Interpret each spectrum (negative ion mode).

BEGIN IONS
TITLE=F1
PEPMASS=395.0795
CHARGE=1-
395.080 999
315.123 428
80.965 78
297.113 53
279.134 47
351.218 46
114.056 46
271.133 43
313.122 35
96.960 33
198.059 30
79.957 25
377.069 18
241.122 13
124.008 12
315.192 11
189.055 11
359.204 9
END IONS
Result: Losses from the precursor: SO3 to 315.123. C18H19O8S-; most likely C18H20O8S as [M-H]-. No structure assigned. Estimated probability 0.77. tR 3.8 min. Collision energy 30.

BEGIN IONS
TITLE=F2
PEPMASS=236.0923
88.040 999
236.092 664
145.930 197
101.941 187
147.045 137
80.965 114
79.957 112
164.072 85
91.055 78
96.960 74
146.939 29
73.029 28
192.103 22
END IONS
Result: Likely N-lactoyl-phenylalanine, CC(O)C(=O)NC(Cc1ccccc1)C(=O)O or a close isomer (C12H15NO4, [M-H]-). Likely class: Carboxylic acids and derivatives. Estimated probability 0.73. tR 3.8 min. Collision energy 30.
Candidates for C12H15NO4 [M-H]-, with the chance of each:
N-lactoyl-phenylalanine, CC(O)C(=O)NC(Cc1ccccc1)C(=O)O 48%
1-carboxyethylphenylalanine, CC(NC(Cc1ccccc1)C(=O)O)C(=O)O 11%
2-[(2-methoxyacetyl)amino]-3-phenylpropanoic acid, COCC(=O)NC(Cc1ccccc1)C(=O)O 3%
not listed 38%

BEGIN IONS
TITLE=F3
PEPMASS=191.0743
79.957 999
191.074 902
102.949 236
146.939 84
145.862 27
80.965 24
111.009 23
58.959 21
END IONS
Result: Best ion formula, uncertain: C8H15O3S-. Estimated probability 0.54. tR 3.9 min. Collision energy 30.

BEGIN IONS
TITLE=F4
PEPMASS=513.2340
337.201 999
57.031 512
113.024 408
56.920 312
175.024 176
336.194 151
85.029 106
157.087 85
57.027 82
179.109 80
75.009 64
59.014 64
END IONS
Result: Losses from the precursor: C6H8O6 to 337.201. C25H37O11-; most likely C25H38O11 as [M-H]-. No structure assigned. A better scan would help confirm this. Estimated probability 0.92. The spectrum may be mixed. tR 3.9 min. Collision energy 30.

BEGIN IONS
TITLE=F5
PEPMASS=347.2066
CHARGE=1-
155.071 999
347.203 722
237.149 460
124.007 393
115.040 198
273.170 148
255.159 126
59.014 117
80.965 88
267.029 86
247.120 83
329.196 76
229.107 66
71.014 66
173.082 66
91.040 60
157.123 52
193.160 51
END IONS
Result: Unassigned. tR 3.9 min. Collision energy 30.

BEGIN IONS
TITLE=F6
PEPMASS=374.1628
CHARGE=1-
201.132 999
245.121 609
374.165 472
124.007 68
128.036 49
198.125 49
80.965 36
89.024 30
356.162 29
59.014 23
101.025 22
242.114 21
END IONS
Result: Losses from the precursor: C5H7NO3 to 245.121. Ranked ion formulas (unconfirmed): C17H28NO6S- 0.16. tR 3.9 min. Collision energy 30.

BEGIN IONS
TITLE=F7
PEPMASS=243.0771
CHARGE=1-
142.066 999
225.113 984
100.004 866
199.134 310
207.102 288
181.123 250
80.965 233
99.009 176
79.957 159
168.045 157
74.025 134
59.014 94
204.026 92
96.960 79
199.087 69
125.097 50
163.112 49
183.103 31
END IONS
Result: Losses from the precursor: C2H5NO2 to 168.045. Best ion formula, uncertain: C13H11N2O3-. The call may need more than this one scan. Estimated probability 0.84. tR 3.9 min. Collision energy 30.
Candidates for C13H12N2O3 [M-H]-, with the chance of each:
Indolyl-3-acryloylglycine, O=C(O)CNC(=O)C=Cc1c[nH]c2ccccc12 20%
2-[3-(1H-indol-2-yl)prop-2-enoylamino]acetic acid, O=C(O)CNC(=O)C=Cc1cc2ccccc2[nH]1 15%
2-[(2-quinolin-2-ylacetyl)amino]acetic acid, O=C(O)CNC(=O)Cc1ccc2ccccc2n1 6%
5-[(1R)-1-(1H-indol-3-yl)ethyl]-1,3-oxazolidine-2,4-dione, CC(c1c[nH]c2ccccc12)C1OC(=O)NC1=O 5%
not listed 54%

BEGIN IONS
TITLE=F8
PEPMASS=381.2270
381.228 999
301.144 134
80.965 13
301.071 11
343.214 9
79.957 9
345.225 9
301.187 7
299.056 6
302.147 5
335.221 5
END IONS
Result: Ranked ion formulas (unconfirmed): C21H33O6- 0.47. The spectrum may be mixed. tR 3.9 min. Collision energy 30.

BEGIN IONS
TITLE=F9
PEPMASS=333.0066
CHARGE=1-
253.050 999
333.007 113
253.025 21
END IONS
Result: Losses from the precursor: SO3 to 253.050. C15H9O7S-; most likely C15H10O7S as [M-H]-. No structure assigned. A better scan would help confirm this. Estimated probability 0.79. tR 3.9 min. Collision energy 30.

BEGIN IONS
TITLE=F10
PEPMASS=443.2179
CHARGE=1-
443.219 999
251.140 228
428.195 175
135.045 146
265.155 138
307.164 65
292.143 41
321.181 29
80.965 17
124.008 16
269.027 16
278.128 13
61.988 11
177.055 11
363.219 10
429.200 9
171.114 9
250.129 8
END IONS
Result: Tentatively JBIR-94, COc1cc(CCC(=O)NCCCCNC(=O)CCc2ccc(O)c(OC)c2)ccc1O or a related isomer (C24H32N2O6, [M-H]-). Estimated probability 0.52. tR 3.9 min. Collision energy 30.
Candidates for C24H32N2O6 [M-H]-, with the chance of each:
JBIR-94, COc1cc(CCC(=O)NCCCCNC(=O)CCc2ccc(O)c(OC)c2)ccc1O 41%
COc1ccc(CCC(=O)NCCCCNC(=O)CCc2ccc(OC)c(O)c2)cc1O (in silico) 4%
not listed 55%

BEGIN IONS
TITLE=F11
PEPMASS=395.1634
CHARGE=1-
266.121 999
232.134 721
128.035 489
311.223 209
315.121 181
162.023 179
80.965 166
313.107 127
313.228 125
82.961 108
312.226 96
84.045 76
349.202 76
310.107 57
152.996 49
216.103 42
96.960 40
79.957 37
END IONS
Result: Losses from the precursor: C5H7NO3 to 266.121. tR 4.0 min. Collision energy 30.

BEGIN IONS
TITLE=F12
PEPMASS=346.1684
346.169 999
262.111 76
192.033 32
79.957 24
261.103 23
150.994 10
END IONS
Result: Ranked ion formulas (unconfirmed): C16H28NO5S- 0.77. The first would be C16H29NO5S as [M-H]-. tR 4.0 min. Collision energy 30.

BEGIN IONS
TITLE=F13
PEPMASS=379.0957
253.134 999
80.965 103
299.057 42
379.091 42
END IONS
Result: Ranked ion formulas (unconfirmed): C17H19N2O6S- 0.23. tR 4.0 min. Collision energy 30.

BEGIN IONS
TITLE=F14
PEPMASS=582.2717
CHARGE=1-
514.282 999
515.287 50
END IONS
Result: Best ion formula, uncertain: C27H45NNaO9S-. Another ion of the same compound would help confirm this. Estimated probability 0.52. tR 4.0 min. Collision energy 30.

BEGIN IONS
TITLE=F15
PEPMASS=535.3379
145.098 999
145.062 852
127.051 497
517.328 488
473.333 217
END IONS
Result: Losses from the precursor: H2O to 517.328. Likely Gln-CA, CC(CCC(=O)NC(CCC(N)=O)C(=O)O)C1CCC2C3C(O)CC4CC(O)CCC4(C)C3CC(O)C12C or a close isomer (C29H48N2O7, [M-H]-). Likely class: Steroids and steroid derivatives. Estimated probability 0.85. The spectrum may be mixed. tR 4.1 min. Collision energy 30.

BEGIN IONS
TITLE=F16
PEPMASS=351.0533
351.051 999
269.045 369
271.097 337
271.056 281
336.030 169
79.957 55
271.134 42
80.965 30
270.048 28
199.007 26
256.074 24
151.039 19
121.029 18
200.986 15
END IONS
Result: Losses from the precursor: SO3 to 271.097. tR 4.1 min. Collision energy 30.

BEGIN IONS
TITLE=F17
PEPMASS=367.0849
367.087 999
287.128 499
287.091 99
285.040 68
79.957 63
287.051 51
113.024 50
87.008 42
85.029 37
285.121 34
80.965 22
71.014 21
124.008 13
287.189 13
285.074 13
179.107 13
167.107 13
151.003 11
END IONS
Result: Losses from the precursor: SO3 to 287.128. Ranked ion formulas (unconfirmed): C17H19O7S- 0.32. The spectrum may be mixed. tR 4.1 min. Collision energy 30.

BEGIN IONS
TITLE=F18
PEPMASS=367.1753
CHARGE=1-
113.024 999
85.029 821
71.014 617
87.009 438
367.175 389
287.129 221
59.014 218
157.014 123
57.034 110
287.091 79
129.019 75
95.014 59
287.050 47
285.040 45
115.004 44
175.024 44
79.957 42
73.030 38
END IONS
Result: C19H27O7-; most likely C19H28O7 as [M-H]-. No structure assigned. Estimated probability 0.82. tR 4.2 min. Collision energy 30.

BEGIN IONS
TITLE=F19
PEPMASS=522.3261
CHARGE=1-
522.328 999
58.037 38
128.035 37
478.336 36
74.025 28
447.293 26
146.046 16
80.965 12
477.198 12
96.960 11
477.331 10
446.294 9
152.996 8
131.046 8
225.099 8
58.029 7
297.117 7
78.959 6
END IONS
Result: Losses from the precursor: CO2 to 478.336. Composition C28H45N2O7-; not identified further. The selected precursor is its M+1 isotope peak. tR 4.2 min. Collision energy 30.

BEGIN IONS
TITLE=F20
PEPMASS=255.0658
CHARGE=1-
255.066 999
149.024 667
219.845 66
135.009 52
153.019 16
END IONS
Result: [M-H]- of C15H12O4; best candidate, uncertain: Dihydrodaidzein, O=C1c2ccc(O)cc2OCC1c1ccc(O)cc1. Likely class: Isoflavonoids. Estimated probability 0.62. tR 4.2 min. Collision energy 30.
Candidates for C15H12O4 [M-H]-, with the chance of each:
Dihydrodaidzein, O=C1c2ccc(O)cc2OCC1c1ccc(O)cc1 62%
5-hydroxy-3-(4-hydroxyphenyl)-2,3-dihydrochromen-4-one, O=C1c2c(O)cccc2OCC1c1ccc(O)cc1 4%
not listed 34%

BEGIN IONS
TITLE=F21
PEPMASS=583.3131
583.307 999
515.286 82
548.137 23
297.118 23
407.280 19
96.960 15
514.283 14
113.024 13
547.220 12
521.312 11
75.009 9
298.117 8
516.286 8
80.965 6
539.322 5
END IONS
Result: Unassigned. tR 4.2 min. Collision energy 30.

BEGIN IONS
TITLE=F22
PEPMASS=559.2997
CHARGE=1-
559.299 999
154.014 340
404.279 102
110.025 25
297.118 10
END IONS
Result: Unknown. tR 4.4 min. Collision energy 30.

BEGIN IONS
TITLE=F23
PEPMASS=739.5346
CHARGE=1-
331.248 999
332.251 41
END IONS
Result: Best ion formula, uncertain: C42H75O10-. Estimated probability 0.81. tR 4.4 min. Collision energy 30.

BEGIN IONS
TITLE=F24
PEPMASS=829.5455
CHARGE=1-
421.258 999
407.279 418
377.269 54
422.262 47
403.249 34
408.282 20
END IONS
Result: Best ion formula, uncertain: C48H77O11-. Another ion of the same compound would help confirm this. Estimated probability 0.60. tR 4.5 min. Collision energy 30.

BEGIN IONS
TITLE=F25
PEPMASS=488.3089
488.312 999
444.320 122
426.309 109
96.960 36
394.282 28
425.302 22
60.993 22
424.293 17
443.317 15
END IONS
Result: Losses from the precursor: CO2 to 444.320. Best ion formula, uncertain: C29H43O6-. The selected precursor is its M+1 isotope peak. The spectrum may be mixed. tR 4.6 min. Collision energy 30.

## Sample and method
Sample origin: Mus musculus
Instrument: Thermo Orbitrap Exploris 120
Dose: 0 mg/kg
Material: ileal contents
Extract: 80% methanol-water
Time: 8 weeks
Strain: C57BL/6J
Treatment: saline control (gavage)
Study: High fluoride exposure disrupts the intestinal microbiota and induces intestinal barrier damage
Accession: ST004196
